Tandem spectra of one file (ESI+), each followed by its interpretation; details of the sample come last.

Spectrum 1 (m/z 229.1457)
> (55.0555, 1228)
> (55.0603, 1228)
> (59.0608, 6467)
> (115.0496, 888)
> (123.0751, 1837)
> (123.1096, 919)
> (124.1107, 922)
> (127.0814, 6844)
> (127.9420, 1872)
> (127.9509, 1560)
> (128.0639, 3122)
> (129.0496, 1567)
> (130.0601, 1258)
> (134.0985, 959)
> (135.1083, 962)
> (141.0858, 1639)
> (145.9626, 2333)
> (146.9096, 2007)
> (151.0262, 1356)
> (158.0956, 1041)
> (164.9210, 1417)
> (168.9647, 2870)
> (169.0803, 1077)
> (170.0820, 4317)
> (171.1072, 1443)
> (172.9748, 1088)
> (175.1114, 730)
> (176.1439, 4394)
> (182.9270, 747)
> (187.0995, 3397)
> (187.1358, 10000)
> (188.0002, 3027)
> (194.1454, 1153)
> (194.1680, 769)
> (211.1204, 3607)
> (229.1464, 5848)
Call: Losses from the precursor: C2H2O to 187.1358, C3H6 to 187.0995. Small ions: 59.0608 C2H7N2+, 55.0555 C4H7+. No formula scored well. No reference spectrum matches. Elutes at 0.1 min.

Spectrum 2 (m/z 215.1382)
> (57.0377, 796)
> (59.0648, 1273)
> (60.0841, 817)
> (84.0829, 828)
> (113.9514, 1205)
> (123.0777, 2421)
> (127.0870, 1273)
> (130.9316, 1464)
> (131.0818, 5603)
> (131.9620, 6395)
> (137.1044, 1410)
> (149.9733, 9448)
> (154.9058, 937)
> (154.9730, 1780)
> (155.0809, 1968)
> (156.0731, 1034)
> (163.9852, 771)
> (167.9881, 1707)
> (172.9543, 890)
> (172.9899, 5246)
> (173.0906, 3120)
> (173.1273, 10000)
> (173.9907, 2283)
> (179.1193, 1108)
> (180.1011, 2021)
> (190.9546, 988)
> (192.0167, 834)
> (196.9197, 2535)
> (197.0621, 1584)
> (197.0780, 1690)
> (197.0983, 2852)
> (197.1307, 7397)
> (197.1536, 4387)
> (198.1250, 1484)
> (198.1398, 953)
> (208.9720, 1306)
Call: Losses from the precursor: H2O + NH3 to 180.1011, C2H2O to 173.1273, C3H6 to 173.0906. No formula scored well. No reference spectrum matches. Elutes at 0.1 min.

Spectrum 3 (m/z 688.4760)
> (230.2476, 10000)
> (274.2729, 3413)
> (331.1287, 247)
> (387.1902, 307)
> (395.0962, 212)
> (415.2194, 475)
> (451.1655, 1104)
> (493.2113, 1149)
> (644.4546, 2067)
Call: Candidate ion formulas, none certain: C40H66NO8+ (score 0.20, explains 59%). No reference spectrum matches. Elutes at 0.8 min.

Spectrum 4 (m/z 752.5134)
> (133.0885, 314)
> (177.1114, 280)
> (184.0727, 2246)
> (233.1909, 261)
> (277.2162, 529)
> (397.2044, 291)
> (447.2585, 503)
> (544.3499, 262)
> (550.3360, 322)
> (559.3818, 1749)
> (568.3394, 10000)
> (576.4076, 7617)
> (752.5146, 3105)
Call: Candidate ion formulas, none certain: C38H74NO13+ (score 0.19, explains 93%). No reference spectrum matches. Elutes at 1.1 min.

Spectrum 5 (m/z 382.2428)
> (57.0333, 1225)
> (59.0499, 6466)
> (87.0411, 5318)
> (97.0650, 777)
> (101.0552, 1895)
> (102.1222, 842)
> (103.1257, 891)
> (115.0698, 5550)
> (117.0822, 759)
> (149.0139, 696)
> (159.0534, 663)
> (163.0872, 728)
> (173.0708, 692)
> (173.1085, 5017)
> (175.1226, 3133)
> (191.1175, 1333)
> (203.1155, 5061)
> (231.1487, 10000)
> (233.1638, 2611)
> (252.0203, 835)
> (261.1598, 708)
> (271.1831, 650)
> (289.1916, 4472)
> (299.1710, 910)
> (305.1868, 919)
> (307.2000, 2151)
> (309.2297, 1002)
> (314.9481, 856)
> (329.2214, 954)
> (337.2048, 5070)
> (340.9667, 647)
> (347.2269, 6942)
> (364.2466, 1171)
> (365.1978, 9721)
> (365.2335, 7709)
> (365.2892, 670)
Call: Small ions: 59.0499 C3H7O+, 57.0333 C3H5O+. No formula scored well. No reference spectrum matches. Elutes at 0.3 min.

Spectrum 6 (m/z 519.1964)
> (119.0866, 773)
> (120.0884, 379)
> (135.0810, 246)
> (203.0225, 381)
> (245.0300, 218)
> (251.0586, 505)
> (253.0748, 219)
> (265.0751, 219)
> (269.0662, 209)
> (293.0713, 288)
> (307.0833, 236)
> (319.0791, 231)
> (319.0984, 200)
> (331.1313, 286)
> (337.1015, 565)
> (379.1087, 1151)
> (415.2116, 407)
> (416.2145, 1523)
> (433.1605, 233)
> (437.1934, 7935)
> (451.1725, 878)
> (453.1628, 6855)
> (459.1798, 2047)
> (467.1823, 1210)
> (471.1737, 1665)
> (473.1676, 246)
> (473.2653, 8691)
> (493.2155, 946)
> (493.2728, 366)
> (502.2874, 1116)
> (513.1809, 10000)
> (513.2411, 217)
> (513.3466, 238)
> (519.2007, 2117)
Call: Losses from the precursor: C2H4O2 to 459.1798. Small ions: 119.0866 C9H11+. No formula scored well. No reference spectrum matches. Elutes at 0.8 min.

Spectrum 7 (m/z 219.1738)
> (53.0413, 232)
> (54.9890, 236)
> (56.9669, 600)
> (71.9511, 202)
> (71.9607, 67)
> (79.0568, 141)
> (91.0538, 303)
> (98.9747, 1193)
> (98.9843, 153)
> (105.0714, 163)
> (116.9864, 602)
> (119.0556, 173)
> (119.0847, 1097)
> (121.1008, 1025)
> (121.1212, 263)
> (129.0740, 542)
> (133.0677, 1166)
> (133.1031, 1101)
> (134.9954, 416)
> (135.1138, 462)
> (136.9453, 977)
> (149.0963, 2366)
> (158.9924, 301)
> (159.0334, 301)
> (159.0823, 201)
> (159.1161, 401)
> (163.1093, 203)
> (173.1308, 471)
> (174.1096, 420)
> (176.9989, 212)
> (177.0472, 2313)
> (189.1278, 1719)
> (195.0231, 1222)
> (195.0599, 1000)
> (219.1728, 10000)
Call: Best ion formula, uncertain: C15H23O+. Elutes at 1.1 min.

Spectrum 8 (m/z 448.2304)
> (119.0858, 250)
> (129.0549, 279)
> (133.0657, 10000) [C9H9O+]
> (135.0806, 415) [C9H11O+]
> (136.0842, 299)
> (147.0670, 303)
> (151.0755, 471) [C9H11O2+]
> (229.0035, 525)
> (279.1227, 1766) [C15H19O5+ (loss of C9H15NO2)]
> (283.1481, 317)
> (284.1498, 263)
> (297.1350, 8662) [C15H21O6+ (loss of C9H13NO)]
> (397.2040, 545)
> (413.1939, 201)
> (418.2237, 7456) [C23H32NO6+ (loss of CH2O)]
> (431.2079, 3533) [C24H31O7+ (loss of NH3)]
> (435.1727, 938)
> (435.2461, 1057)
> (448.2280, 282)
Call: Best ion formula, uncertain: C24H34NO7+. This scan alone may not settle the call. Elutes at 0.6 min.

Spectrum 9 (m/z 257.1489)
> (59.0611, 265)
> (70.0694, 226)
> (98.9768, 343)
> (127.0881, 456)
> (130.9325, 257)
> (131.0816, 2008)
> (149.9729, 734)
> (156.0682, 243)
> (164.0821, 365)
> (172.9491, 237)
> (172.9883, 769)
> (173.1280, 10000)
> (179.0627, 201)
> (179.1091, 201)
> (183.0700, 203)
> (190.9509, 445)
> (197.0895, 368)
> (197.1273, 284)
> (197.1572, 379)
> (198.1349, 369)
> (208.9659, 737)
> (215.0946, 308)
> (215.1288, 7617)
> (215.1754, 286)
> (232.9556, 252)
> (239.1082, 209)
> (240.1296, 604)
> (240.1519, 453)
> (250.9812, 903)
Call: Best ion formula, uncertain: C15H22NaO2+. Another ion of the same compound would help confirm this. Much of the strong signal is not assigned to this ion. Elutes at 0.1 min.

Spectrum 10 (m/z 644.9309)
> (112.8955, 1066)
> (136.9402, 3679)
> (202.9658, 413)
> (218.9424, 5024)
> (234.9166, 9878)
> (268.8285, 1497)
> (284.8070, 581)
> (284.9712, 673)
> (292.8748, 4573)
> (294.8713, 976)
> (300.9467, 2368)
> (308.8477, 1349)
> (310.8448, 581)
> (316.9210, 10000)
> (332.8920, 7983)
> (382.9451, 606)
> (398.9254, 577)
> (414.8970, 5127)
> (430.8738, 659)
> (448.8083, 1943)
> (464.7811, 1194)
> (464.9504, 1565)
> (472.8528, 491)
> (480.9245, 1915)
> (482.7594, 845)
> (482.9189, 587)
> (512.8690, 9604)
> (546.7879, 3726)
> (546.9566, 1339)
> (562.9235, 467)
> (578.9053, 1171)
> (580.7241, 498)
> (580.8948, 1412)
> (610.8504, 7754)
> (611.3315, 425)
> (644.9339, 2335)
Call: Likely inorganic or metal-containing ion. Elutes at 0.4 min.

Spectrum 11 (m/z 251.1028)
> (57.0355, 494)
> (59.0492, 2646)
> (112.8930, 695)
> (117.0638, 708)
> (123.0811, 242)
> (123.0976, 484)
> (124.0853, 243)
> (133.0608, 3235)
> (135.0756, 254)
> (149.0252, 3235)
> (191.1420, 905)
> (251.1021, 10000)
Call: Candidate ion formulas, none certain: C12H15N2O4+ (score 0.84, explains 58%). If right, neutral C12H14N2O4, [M+H]+. Assuming C12H15N2O4+: fragment formulas: 149.0252 C8H5O3+, 135.0756 C4H11N2O3+, 133.0608 C4H9N2O3+, 123.0811 C8H11O+, 59.0492 C3H7O+. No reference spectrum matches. Elutes at 0.5 min.

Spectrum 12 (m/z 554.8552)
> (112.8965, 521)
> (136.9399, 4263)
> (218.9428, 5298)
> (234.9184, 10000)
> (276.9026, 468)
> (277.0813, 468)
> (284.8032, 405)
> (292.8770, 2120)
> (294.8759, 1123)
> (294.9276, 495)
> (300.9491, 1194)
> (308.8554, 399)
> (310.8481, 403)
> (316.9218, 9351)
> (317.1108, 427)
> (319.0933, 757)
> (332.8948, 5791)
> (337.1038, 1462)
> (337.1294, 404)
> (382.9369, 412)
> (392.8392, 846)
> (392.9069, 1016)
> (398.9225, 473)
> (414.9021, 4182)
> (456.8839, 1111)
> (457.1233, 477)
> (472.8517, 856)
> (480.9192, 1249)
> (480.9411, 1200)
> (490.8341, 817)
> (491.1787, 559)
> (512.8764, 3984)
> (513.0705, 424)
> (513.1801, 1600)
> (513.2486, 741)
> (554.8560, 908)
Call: Likely inorganic or metal-containing ion. Elutes at 0.5 min.

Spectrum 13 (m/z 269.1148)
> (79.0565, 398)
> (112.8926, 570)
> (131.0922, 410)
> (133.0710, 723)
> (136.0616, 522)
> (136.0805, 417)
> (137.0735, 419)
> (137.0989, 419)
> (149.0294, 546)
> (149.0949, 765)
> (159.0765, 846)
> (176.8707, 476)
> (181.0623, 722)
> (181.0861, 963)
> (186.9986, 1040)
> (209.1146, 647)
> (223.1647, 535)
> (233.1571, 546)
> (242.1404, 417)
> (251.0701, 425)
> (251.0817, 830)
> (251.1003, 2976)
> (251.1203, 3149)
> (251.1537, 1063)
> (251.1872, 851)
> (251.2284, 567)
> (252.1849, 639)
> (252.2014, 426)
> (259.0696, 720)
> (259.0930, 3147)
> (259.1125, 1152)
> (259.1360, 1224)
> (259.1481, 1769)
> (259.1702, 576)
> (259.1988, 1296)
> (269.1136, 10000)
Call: Losses from the precursor: C5H8O4 to 137.0735. No formula scored well. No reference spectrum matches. Elutes at 0.5 min.

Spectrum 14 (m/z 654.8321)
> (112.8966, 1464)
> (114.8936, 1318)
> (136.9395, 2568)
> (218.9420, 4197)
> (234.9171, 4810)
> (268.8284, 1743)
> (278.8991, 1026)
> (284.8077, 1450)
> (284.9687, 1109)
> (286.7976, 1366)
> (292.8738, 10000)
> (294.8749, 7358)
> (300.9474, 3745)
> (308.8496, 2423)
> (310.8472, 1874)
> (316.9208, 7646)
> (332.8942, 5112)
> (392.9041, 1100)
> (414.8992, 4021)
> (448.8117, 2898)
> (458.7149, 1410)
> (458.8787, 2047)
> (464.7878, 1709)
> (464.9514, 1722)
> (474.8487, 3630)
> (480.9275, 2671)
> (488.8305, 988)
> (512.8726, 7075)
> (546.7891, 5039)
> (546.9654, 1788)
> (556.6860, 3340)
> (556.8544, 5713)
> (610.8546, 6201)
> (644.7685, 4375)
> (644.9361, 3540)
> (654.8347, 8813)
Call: Likely inorganic or metal-containing ion. Elutes at 0.4 min.

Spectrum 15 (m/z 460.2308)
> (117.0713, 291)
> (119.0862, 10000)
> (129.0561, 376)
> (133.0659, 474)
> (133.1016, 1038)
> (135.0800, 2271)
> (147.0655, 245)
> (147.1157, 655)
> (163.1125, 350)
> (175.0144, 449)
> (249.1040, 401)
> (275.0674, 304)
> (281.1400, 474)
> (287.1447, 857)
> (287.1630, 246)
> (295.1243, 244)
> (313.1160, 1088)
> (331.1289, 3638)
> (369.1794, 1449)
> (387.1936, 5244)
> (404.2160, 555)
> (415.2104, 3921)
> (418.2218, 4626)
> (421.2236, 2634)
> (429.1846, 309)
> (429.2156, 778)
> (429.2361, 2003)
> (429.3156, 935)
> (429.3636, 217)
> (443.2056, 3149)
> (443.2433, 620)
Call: Losses from the precursor: NH3 to 443.2056, C2H2O to 418.2218, CH3NO to 415.2104. Small ions: 133.1016 C10H13+, 119.0862 C9H11+. No formula scored well. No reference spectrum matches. Elutes at 0.8 min.

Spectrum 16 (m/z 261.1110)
> (73.0299, 492) [C3H5O2+ (loss of C12H12O2)]
> (98.9763, 604)
> (116.0600, 792)
> (128.0670, 362)
> (131.0909, 403)
> (131.0999, 622)
> (133.0602, 221)
> (133.0658, 553) [C9H9O+ (loss of C6H8O3)]
> (133.1029, 516) [C10H13+ (loss of C5H4O4)]
> (135.1182, 223)
> (141.0170, 228)
> (149.0228, 10000) [C8H5O3+ (loss of C7H12O)]
> (149.1350, 234)
> (157.0948, 240)
> (159.0807, 1843) [C11H11O+ (loss of C4H6O3)]
> (159.1042, 242)
> (161.0917, 469)
> (163.0788, 851)
> (165.0951, 246)
> (167.0312, 331)
> (169.0997, 249)
> (179.0977, 385)
> (179.1134, 1143)
> (187.1115, 612) [C13H15O+ (loss of C2H2O3)]
> (205.1207, 2622)
> (205.1386, 353)
> (207.0665, 368)
> (235.1382, 294)
> (235.1672, 4475)
> (239.0697, 296)
> (239.0889, 396)
> (239.1347, 1384)
> (239.1462, 791)
> (239.1688, 593)
> (239.1974, 396)
> (261.1122, 2051) [precursor]
Call: Best ion formula, uncertain: C15H17O4+. This scan alone may not settle the call. Elutes at 1.0 min.

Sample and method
Source: Mus musculus
Time: 1 year old
Method: QTOF positive mode
Material: retinal tissue
Genotype: ABCA1/ABCG1 double knockout, RPE specific (Tyrosinase Cre)
Sex: male
Study: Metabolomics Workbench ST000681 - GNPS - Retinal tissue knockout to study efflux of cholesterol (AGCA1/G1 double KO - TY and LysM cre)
